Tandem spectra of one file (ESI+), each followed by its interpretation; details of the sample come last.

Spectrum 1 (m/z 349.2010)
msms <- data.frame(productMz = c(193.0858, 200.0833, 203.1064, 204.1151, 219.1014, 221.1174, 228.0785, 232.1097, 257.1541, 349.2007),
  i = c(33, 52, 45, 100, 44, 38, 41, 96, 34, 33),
  annotation = c("C11H13O3+ loss of C9H16O2", "C13H12O2+•", "C13H15O2+ loss of C7H14O3", "C13H16O2+•", "C13H15O3+ loss of C7H14O2", "C13H17O3+ loss of C7H12O2", NA, "C14H16O3+•", "C17H21O2+ loss of C3H8O3", "C20H29O5+ (precursor)"))
Call: C20H29O5+; most likely C20H28O5 as [M+H]+. No structure assigned. (p = 0.84). Eluted at 8.3 min.

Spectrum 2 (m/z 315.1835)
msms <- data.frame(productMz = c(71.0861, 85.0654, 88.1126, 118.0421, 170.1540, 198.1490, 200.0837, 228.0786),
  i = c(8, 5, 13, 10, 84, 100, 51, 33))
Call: Fragments with one fitting formula: 170.1540 C10H20NO+, 88.1126 C5H14N+, 71.0861 C5H11+. Eluted at 8.4 min.

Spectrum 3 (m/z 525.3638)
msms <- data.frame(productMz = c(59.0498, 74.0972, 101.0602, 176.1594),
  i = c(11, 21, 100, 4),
  annotation = c("C3H7O+", NA, "C5H9O2+", NA))
Call: C26H53O10+; most likely C26H52O10 as [M+H]+. No structure assigned. This scan alone may not settle the call. (p = 0.73). Eluted at 8.7 min.
Chance of each structure for C26H52O10 [M+H]+: 9% CC(=O)OCC(C)OCC(C)OCC(C)OCC(C)OCC(C)OCC(C)OCC(C)OCC(C)O (in silico); 5% CC(=O)OC(C)COC(C)COC(C)COC(C)COC(C)COC(C)COC(C)COC(C)CO (in silico); 4% CC(=O)OCCCOCCCOCCCOCCCOCCCOCCCOCCCOCCCO; 82% not listed

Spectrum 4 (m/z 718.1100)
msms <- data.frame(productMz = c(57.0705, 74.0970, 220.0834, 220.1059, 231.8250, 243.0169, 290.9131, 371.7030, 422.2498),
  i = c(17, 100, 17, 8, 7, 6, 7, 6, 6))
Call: Fragments with one fitting formula: 74.0970 C4H12N+, 57.0705 C4H9+. Eluted at 8.8 min.

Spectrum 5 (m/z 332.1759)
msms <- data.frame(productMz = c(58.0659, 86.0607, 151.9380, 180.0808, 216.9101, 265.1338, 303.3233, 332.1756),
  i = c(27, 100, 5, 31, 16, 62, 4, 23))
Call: Formula candidates: C21H22N3O+ (53% of fragment height). Top candidate: [M+H]+ of C21H21N3O. Under C21H22N3O+: fragment formulas: 265.1338 C17H17N2O+, 180.0808 C13H10N+, 86.0607 C4H8NO+, 58.0659 C3H8N+. Eluted at 9.0 min.

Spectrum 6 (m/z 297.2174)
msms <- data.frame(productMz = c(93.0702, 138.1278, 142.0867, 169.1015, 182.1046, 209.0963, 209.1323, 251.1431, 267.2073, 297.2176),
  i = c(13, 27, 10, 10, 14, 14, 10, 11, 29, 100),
  annotation = c("C7H9+", "C9H16N+ loss of C7H13NO3", "C7H12NO2+ loss of C9H17NO", "C13H13+ loss of C3H16N2O3", "C9H14N2O2+•", NA, NA, NA, "C15H27N2O2+ loss of CH2O", "C16H29N2O3+ (precursor)"))
Call: Best ion formula, uncertain: C16H29N2O3+. (p = 0.57). Eluted at 9.1 min.

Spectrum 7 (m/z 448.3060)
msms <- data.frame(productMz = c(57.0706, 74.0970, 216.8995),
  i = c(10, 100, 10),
  annotation = c("C4H9+", "C4H12N+", NA))
Call: Best ion formula, uncertain: C26H42NO5+. (p = 0.66). Eluted at 9.1 min.

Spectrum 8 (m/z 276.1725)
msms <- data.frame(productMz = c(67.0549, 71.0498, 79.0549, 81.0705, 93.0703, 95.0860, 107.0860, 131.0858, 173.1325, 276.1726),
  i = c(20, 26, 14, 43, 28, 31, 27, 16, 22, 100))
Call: Fragments with one fitting formula: 173.1325 C13H17+, 131.0858 C10H11+, 107.0860 C8H11+, 95.0860 C7H11+, 93.0703 C7H9+, 81.0705 C6H9+, 79.0549 C6H7+, 71.0498 C4H7O+, 67.0549 C5H7+. Eluted at 9.2 min.

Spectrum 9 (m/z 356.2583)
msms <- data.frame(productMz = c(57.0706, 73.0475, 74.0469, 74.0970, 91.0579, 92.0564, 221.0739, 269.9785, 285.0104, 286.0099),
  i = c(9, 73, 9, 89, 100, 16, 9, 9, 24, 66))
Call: Best ion formula, uncertain: C23H34NO2+. Another ion of the same compound would help confirm this. Some main peaks are unassigned, so the spectrum may be mixed. Eluted at 9.2 min.

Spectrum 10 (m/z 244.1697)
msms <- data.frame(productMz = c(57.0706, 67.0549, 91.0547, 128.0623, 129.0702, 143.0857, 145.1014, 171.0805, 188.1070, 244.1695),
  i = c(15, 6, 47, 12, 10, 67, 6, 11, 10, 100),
  annotation = c("C4H9+ loss of C12H13NO", "C5H7+ loss of C11H15NO", "C7H7+ loss of C9H15NO", "C10H8+•", "C10H9+ loss of C6H13NO", "C11H11+ loss of C5H11NO", "C11H13+ loss of C5H9NO", "C12H11O+ loss of C4H11N", "C12H14NO+ loss of C4H8", "C16H22NO+ (precursor)"))
Call: Tentatively Isobutylphendienamide, CC(C)CNC(=O)C=CC=CCc1ccccc1 (C16H21NO, [M+H]+). (p = 0.63). Eluted at 9.2 min.
Chance of each structure for C16H21NO [M+H]+: 63% Isobutylphendienamide, CC(C)CNC(=O)C=CC=CCc1ccccc1; 37% not listed

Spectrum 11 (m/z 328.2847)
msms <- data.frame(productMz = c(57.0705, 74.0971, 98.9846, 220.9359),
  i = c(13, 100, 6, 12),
  annotation = c("C4H9+", "C4H12N+", NA, NA))
Call: Best ion formula, uncertain: C19H38NO3+. Another ion of the same compound would help confirm this. (p = 0.58). Eluted at 9.3 min.

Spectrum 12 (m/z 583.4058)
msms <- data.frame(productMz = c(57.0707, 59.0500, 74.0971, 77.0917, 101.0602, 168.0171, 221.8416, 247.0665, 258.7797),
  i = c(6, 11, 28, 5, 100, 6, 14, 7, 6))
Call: Fragments with one fitting formula: 101.0602 C5H9O2+, 74.0971 C4H12N+. Eluted at 9.3 min.

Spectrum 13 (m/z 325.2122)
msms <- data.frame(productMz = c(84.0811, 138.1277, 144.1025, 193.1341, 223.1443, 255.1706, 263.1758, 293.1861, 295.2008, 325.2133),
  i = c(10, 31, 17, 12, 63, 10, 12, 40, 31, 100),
  annotation = c("C5H10N+", "C9H16N+ loss of C8H13NO4", "C7H14NO2+ loss of C10H15NO2", "C11H17N2O+ loss of C6H12O3", "C12H19N2O2+ loss of C5H10O2", "C13H23N2O3+ loss of C4H6O", "C15H23N2O2+ loss of C2H6O2", "C16H25N2O3+ loss of CH4O", NA, "C17H29N2O4+ (precursor)"))
Call: Best ion formula, uncertain: C17H29N2O4+. (p = 0.59). Eluted at 9.3 min.

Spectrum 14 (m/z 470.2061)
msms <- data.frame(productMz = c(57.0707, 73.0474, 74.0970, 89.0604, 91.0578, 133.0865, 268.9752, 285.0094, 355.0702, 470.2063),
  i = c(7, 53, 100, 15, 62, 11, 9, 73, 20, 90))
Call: Likely siloxane background ion. (p = 0.95). Eluted at 9.4 min.

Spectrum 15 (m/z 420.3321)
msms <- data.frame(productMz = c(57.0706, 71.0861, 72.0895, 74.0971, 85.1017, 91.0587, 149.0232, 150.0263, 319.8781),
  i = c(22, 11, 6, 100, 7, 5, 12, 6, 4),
  annotation = c("C4H9+", "C5H11+", NA, "C4H12N+", "C6H13+", NA, NA, NA, NA))
Call: Best ion formula, uncertain: C22H46NO6+. (p = 0.68). Eluted at 9.5 min.

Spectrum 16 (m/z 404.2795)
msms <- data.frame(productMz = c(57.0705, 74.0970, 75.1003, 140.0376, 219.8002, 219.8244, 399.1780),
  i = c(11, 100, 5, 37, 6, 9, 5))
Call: Fragments with one fitting formula: 74.0970 C4H12N+, 57.0705 C4H9+. Eluted at 9.6 min.

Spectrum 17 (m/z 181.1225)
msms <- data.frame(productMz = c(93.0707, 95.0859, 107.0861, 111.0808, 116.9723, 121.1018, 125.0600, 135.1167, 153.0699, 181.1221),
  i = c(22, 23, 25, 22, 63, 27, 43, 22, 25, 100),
  annotation = c("C7H9+ loss of C4H8O2", "C7H11+ loss of C4H6O2", "C8H11+ loss of C3H6O2", "C7H11O+ loss of C4H6O", NA, "C9H13+ loss of C2H4O2", "C7H9O2+ loss of C4H8", "C10H15+ loss of CH2O2", NA, "C11H17O2+ (precursor)"))
Call: C11H17O2+; most likely C11H16O2 as [M+H]+. No structure assigned. (p = 0.91). Eluted at 9.6 min.

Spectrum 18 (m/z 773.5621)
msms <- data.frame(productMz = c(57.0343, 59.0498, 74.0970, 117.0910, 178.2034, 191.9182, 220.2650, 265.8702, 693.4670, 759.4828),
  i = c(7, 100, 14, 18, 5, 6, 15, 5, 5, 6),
  annotation = c("C3H5O+", "C3H7O+", NA, "C6H13O2+", NA, NA, NA, NA, NA, NA))
Call: Best ion formula, uncertain: C39H81O14+. Another ion of the same compound would help confirm this. (p = 0.66). Eluted at 9.7 min.

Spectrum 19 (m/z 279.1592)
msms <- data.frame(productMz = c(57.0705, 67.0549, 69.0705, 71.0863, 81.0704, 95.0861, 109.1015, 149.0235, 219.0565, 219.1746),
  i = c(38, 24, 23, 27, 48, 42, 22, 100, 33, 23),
  annotation = c("C4H9+", "C5H7+", "C5H9+", "C5H11+", "C6H9+ loss of C10H14O4", "C7H11+ loss of C9H12O4", "C8H13+ loss of C8H10O4", "C8H5O3+ loss of C8H18O", NA, NA))
Call: [M+H]+ of C16H22O4; a weak lead is Dibutyl phthalate, CCCCOC(=O)c1ccccc1C(=O)OCCCC or something close to it. Likely class: Benzene and substituted derivatives. (p = 0.61). Eluted at 9.8 min.
Chance of each structure for C16H22O4 [M+H]+: 61% Dibutyl phthalate, CCCCOC(=O)c1ccccc1C(=O)OCCCC; 6% Diisobutyl phthalate, CC(C)COC(=O)c1ccccc1C(=O)OCC(C)C; 33% not listed

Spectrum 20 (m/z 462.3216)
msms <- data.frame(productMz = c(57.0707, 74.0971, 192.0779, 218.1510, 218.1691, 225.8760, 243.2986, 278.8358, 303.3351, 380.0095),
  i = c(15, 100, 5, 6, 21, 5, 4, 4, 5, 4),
  annotation = c("C4H9+", "C4H12N+", NA, NA, NA, NA, NA, NA, NA, NA))
Call: Best ion formula, uncertain: C27H44NO5+. (p = 0.76). Eluted at 9.8 min.

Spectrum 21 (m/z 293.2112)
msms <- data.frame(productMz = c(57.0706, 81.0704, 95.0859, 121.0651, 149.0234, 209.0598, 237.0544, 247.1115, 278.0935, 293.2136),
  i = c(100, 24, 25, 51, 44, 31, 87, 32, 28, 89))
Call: The ion is C18H29O3+. Eluted at 10.0 min.

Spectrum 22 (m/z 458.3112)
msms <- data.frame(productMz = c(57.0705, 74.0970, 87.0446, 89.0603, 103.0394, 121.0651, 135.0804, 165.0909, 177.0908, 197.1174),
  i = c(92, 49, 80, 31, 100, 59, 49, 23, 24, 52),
  annotation = c("C4H9+", NA, "C4H7O2+", NA, "C4H7O3+", "C8H9O+", "C9H11O+", "C10H13O2+", "C11H13O2+", "C11H17O3+"))
Call: Best ion formula, uncertain: C24H44NO7+. (p = 0.78). Eluted at 10.1 min.

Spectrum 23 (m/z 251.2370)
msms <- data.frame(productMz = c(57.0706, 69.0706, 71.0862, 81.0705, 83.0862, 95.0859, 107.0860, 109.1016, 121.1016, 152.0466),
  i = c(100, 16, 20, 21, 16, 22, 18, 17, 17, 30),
  annotation = c("C4H9+ loss of C13H22O", "C5H9+ loss of C12H22O", "C5H11+ loss of C12H20O", "C6H9+ loss of C11H22O", "C6H11+ loss of C11H20O", "C7H11+ loss of C10H20O", "C8H11+ loss of C9H20O", "C8H13+ loss of C9H18O", "C9H13+ loss of C8H18O", NA))
Call: Best ion formula, uncertain: C17H31O+. (p = 0.77). Eluted at 10.1 min.

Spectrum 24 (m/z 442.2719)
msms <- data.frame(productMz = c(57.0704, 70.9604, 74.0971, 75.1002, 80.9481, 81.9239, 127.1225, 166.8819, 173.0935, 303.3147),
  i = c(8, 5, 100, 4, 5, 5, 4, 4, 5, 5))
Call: Fragments with one fitting formula: 74.0971 C4H12N+, 57.0704 C4H9+. Formula candidates: C23H41NO5P+ (43% of fragment height). Eluted at 10.1 min.

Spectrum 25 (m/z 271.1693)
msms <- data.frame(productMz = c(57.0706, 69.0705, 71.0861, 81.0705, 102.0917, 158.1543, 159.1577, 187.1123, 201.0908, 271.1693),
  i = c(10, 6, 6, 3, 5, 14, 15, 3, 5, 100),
  annotation = c("C4H9+", "C5H9+", "C5H11+", "C6H9+ loss of C12H14O2", NA, NA, NA, "C13H15O+ loss of C5H8O", "C13H13O2+ loss of C5H10", "C18H23O2+ (precursor)"))
Call: Best ion formula, uncertain: C18H23O2+. (p = 0.60). Eluted at 10.5 min.

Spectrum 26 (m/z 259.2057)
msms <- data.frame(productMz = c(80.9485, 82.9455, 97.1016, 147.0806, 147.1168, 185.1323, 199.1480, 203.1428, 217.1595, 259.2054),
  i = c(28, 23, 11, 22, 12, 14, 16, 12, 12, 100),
  annotation = c(NA, NA, "C7H13+ loss of C11H14O", "C10H11O+ loss of C8H16", "C11H15+ loss of C7H12O", "C14H17+ loss of C4H10O", "C15H19+ loss of C3H8O", "C14H19O+ loss of C4H8", "C15H21O+ loss of C3H6", "C18H27O+ (precursor)"))
Call: The ion is C18H27O+. (p = 0.99). Eluted at 10.6 min.

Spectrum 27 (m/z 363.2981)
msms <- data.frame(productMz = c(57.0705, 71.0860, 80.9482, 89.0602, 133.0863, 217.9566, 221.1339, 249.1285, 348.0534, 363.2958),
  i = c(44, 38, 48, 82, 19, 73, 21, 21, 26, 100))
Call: Best ion formula, uncertain: C20H40N2NaO2+. Another ion of the same compound would help confirm this. Eluted at 10.6 min.

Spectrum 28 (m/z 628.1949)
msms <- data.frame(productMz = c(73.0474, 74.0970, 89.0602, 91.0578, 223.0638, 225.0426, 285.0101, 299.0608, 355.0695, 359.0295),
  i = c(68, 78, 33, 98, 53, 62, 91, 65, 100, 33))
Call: Likely siloxane background ion. (p = 0.95). Eluted at 11.1 min.

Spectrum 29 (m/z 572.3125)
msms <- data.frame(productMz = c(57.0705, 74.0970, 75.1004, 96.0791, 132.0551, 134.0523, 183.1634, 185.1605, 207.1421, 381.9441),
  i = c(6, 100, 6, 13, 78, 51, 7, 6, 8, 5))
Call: Fragments with one fitting formula: 74.0970 C4H12N+, 57.0705 C4H9+. Eluted at 11.3 min.

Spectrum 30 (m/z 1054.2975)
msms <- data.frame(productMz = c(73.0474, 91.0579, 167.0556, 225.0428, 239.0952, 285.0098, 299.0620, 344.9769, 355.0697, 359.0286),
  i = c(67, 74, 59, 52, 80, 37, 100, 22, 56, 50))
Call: Likely siloxane background ion. (p = 0.95). Eluted at 11.5 min.

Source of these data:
Source given for the study: environmental samples
Mass spectrometer: Q Exactive HF
Study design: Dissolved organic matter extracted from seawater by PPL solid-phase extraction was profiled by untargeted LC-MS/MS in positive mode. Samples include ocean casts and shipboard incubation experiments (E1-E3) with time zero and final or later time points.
Preparation in this study: Seawater DOM solid-phase extracted on PPL cartridges; LC-MS/MS in positive mode on a Q Exactive HF.
Run details: material: seawater dissolved organic matter; setting: incubation experiment E1; extract: PPL solid-phase extraction; method: LC-MS/MS positive mode, Q Exactive HF
Study: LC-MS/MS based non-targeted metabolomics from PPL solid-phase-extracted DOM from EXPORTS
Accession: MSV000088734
